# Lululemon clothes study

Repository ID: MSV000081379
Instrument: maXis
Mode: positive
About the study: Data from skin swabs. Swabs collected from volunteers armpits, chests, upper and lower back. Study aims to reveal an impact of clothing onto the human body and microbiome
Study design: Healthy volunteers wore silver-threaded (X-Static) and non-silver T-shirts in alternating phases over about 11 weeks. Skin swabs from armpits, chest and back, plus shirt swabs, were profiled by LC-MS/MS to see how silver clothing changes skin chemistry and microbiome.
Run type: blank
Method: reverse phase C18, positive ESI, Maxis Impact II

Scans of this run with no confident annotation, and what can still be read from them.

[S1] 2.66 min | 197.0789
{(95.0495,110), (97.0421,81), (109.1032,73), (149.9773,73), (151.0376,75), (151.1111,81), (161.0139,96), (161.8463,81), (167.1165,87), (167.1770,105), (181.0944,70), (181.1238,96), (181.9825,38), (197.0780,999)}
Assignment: Ion formula probably C8H14NaO4+. A better scan would help confirm this.

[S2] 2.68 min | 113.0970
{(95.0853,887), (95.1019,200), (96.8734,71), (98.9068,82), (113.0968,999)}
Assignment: Ion C7H13O+, likely [M+H]+ of C7H12O; structure open. A better scan would help confirm this. Estimated probability 0.78.
Possible structures for C7H12O [M+H]+ (probability): 2-methylcyclohexanone, CC1CCCCC1=O (0.28) | 2-but-3-enyloxetane, C=CCCC1CCO1 (0.04) | 5-Methyl-5-hexen-2-one, C=C(C)CCC(C)=O (0.04) | something else (0.64)
Peak assignments: 113.0968 C7H13O+ precursor | 95.0853 C7H11+ (loss of H2O)

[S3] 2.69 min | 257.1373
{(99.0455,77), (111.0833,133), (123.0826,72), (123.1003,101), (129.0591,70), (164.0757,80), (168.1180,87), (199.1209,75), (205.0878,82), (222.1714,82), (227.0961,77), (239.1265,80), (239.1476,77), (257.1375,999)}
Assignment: Ion formula probably C11H22NaO5+. Another ion of the same compound would help confirm this.
